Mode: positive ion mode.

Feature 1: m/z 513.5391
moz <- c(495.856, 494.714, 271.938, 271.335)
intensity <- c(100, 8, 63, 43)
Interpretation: Likely inorganic or metal-containing ion. Retention 1188 s.

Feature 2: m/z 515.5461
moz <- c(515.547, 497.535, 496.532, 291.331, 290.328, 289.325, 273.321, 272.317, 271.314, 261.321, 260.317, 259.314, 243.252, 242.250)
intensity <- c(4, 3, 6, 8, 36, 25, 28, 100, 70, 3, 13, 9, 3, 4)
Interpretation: Likely inorganic or metal-containing ion. A better scan would help confirm this. Retention 1194 s.

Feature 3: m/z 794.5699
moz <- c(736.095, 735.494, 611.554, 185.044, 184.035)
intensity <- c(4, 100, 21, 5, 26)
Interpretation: Best ion formula, uncertain: C43H82NNaO8P+. Retention 1194 s.

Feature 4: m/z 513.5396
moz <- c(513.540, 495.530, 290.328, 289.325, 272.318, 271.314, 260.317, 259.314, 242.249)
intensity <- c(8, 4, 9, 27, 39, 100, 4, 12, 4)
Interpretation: Likely inorganic or metal-containing ion. A better scan would help confirm this. Retention 1195 s.

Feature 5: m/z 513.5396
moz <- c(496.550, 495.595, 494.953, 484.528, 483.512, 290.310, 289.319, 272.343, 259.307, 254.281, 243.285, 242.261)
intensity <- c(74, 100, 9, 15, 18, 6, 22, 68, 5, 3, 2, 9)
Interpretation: Likely inorganic or metal-containing ion. A better scan would help confirm this. Retention 1196 s.

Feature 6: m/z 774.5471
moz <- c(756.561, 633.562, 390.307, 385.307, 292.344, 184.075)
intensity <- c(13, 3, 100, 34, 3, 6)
ann <- c(NA, NA, NA, NA, NA, "C5H15NO4P+")
Interpretation: Best ion formula, uncertain: C45H77NO7P+. Retention 1199 s.

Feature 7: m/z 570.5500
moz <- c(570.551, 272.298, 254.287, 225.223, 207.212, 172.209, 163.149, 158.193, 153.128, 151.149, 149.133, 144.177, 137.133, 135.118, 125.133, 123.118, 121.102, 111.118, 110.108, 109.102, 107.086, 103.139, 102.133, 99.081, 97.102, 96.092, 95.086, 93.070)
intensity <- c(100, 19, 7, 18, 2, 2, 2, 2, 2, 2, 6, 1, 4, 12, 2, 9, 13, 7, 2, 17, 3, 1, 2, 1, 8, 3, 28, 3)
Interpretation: Small ions: 163.149 C12H19+, 153.128 C10H17O+, 151.149 C11H19+, 149.133 C11H17+, 137.133 C10H17+, 135.118 C10H15+, 125.133 C9H17+, 123.118 C9H15+, 121.102 C9H13+, 111.118 C8H15+, 109.102 C8H13+, 107.086 C8H11+, 97.102 C7H13+, 95.086 C7H11+, 93.070 C7H9+. Retention 1200 s.

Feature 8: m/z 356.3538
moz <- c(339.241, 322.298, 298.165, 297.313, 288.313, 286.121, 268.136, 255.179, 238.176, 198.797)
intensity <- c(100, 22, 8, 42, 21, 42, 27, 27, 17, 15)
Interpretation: Best ion formula, uncertain: C22H46NO2+. Much of the strong signal is not assigned to this ion. Retention 1209 s.

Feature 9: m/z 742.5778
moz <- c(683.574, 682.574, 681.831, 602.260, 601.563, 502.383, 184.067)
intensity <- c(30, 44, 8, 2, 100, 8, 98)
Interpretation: Best ion formula, uncertain: C42H81NO7P+. A better scan would help confirm this. Retention 1214 s.

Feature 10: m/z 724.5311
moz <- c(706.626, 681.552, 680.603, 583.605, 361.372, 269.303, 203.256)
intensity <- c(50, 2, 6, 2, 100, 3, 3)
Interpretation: A weak lead: PE 36:3, C41H76NO8P, [M+H-H2O]+. Retention 1214 s.

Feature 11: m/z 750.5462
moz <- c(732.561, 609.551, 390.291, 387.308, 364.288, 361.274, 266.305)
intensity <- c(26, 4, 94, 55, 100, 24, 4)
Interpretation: The ion is C43H77NO7P+. A better scan would help confirm this. Retention 1221 s.

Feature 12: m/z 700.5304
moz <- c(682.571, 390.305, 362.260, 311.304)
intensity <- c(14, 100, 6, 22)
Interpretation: Best ion formula, uncertain: C39H75NO7P+. A better scan would help confirm this. Retention 1225 s.

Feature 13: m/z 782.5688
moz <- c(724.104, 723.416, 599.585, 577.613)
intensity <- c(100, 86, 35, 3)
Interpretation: The ion is C42H82NNaO8P+. A better scan would help confirm this. Much of the strong signal is not assigned to this ion. Retention 1231 s.

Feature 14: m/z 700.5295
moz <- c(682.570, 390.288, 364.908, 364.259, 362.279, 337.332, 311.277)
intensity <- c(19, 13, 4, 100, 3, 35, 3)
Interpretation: Best ion formula, uncertain: C39H75NO7P+. A better scan would help confirm this. Retention 1239 s.

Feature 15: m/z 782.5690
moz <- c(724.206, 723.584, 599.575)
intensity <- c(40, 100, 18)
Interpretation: Best ion formula, uncertain: C42H82NNaO8P+. A better scan would help confirm this. Retention 1240 s.

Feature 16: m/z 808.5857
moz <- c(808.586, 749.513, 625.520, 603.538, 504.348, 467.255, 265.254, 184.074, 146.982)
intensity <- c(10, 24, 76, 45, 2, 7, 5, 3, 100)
ann <- c("C44H84NNaO8P+ precursor", "C41H75NaO8P+", NA, "C39H71O4+", NA, "C23H41NaO6P+", "C18H33O+", NA, "C2H5NaO4P+")
Interpretation: The ion is C44H84NNaO8P+. Class: Glycerophospholipids. Retention 1243 s.

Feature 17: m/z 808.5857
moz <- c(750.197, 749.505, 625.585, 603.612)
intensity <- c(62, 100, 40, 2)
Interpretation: The ion is C44H84NNaO8P+. A better scan would help confirm this. Retention 1243 s.

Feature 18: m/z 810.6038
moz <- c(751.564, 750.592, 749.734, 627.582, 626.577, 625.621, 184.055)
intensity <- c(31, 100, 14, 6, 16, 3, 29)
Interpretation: Best ion formula, uncertain: C46H85NO8P+. Retention 1257 s.

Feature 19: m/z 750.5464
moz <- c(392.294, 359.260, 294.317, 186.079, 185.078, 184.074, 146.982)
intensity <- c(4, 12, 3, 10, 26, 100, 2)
ann <- c("C20H43NO4P+", "C23H35O3+", NA, NA, NA, "C5H15NO4P+", NA)
Interpretation: Best ion formula, uncertain: C43H77NO7P+. Class: Glycerophospholipids. Retention 1258 s.

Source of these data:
Organism: Homo sapiens
Instrument: LTQ Orbitrap Velos
Strain: HEK293T
Time: 48 h
Treatment: viral protein NSP5 plasmid
Material: cells
Title: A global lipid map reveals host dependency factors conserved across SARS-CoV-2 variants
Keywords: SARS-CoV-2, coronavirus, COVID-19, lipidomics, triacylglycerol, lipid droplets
